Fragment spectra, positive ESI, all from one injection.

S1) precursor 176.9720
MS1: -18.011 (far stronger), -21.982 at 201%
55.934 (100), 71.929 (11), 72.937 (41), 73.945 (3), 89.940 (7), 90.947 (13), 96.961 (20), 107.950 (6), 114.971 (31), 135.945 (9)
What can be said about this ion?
Reads as inorganic or metal-containing ion. (p = 0.80). Elutes at 14.9 min. CE 35.

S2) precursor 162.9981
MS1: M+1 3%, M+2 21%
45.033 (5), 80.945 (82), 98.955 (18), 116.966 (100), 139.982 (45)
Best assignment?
Reads as inorganic or metal-containing ion. (p = 0.80). Elutes at 14.9 min. CE 35.

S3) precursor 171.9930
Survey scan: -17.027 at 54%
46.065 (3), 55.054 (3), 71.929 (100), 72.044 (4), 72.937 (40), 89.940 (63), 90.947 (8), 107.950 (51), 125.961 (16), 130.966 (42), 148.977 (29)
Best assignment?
Reads as inorganic or metal-containing ion. (p = 0.80). Elutes at 14.9 min. CE 35.

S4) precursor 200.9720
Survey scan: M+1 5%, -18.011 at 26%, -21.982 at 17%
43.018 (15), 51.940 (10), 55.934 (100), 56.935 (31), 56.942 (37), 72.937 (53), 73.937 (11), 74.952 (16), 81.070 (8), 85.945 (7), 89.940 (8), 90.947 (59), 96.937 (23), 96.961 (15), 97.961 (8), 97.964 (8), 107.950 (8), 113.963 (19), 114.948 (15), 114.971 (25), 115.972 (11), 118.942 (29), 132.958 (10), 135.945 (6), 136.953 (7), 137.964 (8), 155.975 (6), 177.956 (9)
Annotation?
Reads as inorganic or metal-containing ion. (p = 0.80). Elutes at 14.9 min. CE 35.

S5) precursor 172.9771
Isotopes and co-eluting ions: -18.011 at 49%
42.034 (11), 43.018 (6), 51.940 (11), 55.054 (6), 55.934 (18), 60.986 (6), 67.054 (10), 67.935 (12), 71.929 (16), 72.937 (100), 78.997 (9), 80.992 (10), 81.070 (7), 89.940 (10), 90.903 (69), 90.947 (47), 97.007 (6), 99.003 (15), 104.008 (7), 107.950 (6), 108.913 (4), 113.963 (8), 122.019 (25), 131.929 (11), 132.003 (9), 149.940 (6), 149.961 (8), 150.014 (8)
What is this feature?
Reads as inorganic or metal-containing ion. (p = 0.80). Elutes at 14.9 min. CE 35.

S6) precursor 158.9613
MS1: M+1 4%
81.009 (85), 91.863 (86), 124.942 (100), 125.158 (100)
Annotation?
Reads as inorganic or metal-containing ion. A better scan would help confirm this. (p = 0.78). Elutes at 14.9 min. CE 35.

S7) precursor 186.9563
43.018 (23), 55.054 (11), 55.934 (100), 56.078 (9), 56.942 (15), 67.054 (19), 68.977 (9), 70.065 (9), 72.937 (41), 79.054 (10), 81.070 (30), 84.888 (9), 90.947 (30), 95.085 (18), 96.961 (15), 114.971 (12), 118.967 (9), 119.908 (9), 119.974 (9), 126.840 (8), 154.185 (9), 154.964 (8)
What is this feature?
Reads as iron adduct ion (FeC4H5NO4+). (p = 0.92). Elutes at 14.9 min. CE 35.

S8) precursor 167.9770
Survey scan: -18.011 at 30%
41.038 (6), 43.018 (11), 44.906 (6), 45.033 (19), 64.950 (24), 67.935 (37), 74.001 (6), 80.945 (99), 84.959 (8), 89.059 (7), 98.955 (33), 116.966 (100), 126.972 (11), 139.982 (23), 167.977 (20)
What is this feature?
Reads as inorganic or metal-containing ion. (p = 0.80). Elutes at 14.9 min. CE 35.

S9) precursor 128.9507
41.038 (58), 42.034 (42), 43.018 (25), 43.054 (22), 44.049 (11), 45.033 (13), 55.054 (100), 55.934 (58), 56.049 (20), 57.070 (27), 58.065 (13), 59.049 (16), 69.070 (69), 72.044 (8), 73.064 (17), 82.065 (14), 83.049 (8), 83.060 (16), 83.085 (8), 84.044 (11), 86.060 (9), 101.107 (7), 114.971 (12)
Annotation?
Ion formula probably C2H3Cl2O2+. This spectrum alone may not be enough to confirm it. Much of the strong signal is not assigned to this ion. Elutes at 14.9 min. CE 35.

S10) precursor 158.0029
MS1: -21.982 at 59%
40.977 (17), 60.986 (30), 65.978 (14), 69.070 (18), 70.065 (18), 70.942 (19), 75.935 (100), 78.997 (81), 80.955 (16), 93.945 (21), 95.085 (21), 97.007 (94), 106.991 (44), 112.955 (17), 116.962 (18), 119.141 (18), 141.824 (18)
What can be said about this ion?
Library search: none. No confident formula. Elutes at 14.9 min. CE 35.

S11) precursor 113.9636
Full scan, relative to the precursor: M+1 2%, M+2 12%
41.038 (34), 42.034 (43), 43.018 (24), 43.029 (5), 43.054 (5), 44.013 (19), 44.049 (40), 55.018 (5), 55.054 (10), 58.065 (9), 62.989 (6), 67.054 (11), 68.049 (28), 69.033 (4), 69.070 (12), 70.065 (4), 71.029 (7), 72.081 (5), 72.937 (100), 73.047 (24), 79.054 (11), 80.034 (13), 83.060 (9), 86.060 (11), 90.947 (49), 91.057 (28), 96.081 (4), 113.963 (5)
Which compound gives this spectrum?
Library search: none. No confident formula. Elutes at 14.9 min. CE 35.

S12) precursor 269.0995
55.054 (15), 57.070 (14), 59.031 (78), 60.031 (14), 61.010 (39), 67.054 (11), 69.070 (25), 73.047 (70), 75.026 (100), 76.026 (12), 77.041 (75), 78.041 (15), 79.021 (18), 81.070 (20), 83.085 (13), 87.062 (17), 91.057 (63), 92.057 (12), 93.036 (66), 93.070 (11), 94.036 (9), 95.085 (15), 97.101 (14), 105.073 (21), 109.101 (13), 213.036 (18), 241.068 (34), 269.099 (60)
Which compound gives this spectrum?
Likely 2,4-Diethyl-thioxanthen-9-one, CCc1cc(CC)c2sc3ccccc3c(=O)c2c1 (C17H16OS, [M+H]+). Likely class: Benzothiophenes. A better scan would help confirm this. (p = 0.72) The spectrum may be mixed. Elutes at 14.9 min. CE 35.
Peak assignments: 55.054: C4H7+; 57.070: C4H9+; 61.010: C2H5S+; 67.054: C5H7+; 69.070: C5H9+; 75.026: C3H7S+; 77.041: C3H9S+; 79.021: C2H7OS+; 81.070: C6H9+; 83.085: C6H11+; 93.036: C3H9OS+; 93.070: C7H9+; 95.085: C7H11+; 213.036: C13H9OS+ loss of C4H8; 241.068: C15H13OS+ loss of C2H4; 269.099: C17H17OS+ (precursor)
Ranked candidates for C17H16OS [M+H]+: 2,4-Diethyl-thioxanthen-9-one, CCc1cc(CC)c2sc3ccccc3c(=O)c2c1 (0.72); other (0.28)

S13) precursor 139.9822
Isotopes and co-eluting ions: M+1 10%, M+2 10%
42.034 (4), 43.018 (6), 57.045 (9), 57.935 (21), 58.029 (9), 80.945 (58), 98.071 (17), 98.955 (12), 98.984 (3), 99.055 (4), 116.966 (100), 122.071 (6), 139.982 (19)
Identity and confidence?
Reads as inorganic or metal-containing ion. (p = 0.80). Elutes at 14.9 min. CE 35.

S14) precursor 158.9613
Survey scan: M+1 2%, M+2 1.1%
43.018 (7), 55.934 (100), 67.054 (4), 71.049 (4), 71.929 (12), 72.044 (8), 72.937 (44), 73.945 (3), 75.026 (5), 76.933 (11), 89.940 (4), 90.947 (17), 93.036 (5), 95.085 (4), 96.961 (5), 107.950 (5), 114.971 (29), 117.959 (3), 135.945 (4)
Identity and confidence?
Reads as inorganic or metal-containing ion. (p = 0.80). Elutes at 15.0 min. CE 35.

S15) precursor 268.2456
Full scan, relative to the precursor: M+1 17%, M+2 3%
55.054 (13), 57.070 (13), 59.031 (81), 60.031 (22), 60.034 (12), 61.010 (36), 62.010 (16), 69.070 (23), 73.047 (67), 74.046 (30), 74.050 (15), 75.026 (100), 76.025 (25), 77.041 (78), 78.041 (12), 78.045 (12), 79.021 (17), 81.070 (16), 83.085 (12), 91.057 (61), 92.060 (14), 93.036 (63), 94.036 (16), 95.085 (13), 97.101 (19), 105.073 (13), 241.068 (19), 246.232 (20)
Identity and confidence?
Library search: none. No confident formula. Elutes at 15.0 min. CE 35.

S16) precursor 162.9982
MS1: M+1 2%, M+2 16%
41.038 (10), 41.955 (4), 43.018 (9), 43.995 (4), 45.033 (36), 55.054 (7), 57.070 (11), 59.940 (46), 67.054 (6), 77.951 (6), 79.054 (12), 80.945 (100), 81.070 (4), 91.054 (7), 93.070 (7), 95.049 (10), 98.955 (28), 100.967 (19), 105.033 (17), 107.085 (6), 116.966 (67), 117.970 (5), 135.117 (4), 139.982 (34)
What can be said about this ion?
Reads as inorganic or metal-containing ion. (p = 0.80). Elutes at 15.0 min. CE 35.

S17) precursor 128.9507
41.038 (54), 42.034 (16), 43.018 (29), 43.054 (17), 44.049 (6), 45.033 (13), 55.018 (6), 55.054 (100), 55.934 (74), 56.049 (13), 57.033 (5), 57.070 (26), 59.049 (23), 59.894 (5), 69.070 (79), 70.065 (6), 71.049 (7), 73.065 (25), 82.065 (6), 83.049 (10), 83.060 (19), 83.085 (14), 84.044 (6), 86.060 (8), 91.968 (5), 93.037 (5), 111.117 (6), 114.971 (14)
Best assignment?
Ion formula probably C2H3Cl2O2+. This spectrum alone may not be enough to confirm it. Much of the strong signal is not assigned to this ion. The spectrum may be mixed. Elutes at 15.0 min. CE 35.

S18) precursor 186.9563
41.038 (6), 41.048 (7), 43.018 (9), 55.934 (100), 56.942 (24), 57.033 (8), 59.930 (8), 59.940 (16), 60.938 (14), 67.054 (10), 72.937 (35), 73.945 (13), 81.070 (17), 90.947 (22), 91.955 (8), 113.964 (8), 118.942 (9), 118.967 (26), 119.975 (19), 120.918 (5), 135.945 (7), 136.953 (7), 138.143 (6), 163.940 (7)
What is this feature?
Reads as inorganic or metal-containing ion. (p = 0.80). Elutes at 15.0 min. CE 35.

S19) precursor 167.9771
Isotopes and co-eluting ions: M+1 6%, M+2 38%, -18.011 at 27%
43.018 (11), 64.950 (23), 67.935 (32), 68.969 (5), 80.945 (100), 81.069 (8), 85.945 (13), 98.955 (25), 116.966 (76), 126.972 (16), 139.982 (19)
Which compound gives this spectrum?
Reads as inorganic or metal-containing ion. (p = 0.80). Elutes at 15.0 min. CE 35.

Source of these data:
Sample origin: Homo sapiens
MS platform: Thermo Orbitrap Fusion Lumos Tribrid
Study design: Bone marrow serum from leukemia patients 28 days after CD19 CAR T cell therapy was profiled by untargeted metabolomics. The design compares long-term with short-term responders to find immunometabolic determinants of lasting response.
Treatment: CD19 CAR T cell therapy
Material: bone marrow serum
Method: reversed-phase positive
Clinical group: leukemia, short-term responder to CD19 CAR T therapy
Time: day 28 after CAR T infusion
Data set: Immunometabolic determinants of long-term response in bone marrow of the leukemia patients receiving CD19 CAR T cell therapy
